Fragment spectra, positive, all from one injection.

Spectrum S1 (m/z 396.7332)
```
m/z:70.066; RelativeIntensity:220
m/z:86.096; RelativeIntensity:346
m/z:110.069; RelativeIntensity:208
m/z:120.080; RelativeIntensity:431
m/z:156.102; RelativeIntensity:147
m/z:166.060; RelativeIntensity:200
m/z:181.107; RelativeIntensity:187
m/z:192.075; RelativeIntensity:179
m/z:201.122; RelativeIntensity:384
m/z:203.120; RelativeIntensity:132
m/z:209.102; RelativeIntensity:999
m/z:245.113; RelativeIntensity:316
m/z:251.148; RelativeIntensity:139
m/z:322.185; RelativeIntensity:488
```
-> Low-mass fragments fit 120.080 C8H10N+, 86.096 C5H12N+. Commonly read as 120.080 (phenylalanine immonium), 86.096 (leucine or isoleucine immonium), though other structures fit. It comes off at 219 s.

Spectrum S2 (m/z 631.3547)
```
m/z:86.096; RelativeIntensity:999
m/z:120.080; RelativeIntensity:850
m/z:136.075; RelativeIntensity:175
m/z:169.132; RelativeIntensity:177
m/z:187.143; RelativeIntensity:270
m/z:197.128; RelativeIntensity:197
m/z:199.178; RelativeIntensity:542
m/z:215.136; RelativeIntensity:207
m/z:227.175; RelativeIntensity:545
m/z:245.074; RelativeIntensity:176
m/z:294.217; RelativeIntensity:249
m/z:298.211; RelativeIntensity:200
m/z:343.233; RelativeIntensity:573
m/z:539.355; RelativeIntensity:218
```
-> Low-mass fragments fit 120.080 C8H10N+, 86.096 C5H12N+. Commonly read as 120.080 (phenylalanine immonium), 86.096 (leucine or isoleucine immonium), though other structures fit. It comes off at 232 s.

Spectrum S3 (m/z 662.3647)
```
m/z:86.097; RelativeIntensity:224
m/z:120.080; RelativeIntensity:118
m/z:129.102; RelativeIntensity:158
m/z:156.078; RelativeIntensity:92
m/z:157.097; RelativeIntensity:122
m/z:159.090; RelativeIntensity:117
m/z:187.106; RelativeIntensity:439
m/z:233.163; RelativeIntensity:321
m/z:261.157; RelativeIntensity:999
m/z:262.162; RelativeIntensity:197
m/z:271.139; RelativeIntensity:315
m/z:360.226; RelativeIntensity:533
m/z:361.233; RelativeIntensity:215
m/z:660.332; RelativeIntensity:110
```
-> Low-mass fragments fit 120.080 C8H10N+, 86.097 C5H12N+. Commonly read as 86.097 (leucine or isoleucine immonium), though other structures fit. It comes off at 250 s.

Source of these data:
Organism: Mus musculus
Instrument: maXis
Study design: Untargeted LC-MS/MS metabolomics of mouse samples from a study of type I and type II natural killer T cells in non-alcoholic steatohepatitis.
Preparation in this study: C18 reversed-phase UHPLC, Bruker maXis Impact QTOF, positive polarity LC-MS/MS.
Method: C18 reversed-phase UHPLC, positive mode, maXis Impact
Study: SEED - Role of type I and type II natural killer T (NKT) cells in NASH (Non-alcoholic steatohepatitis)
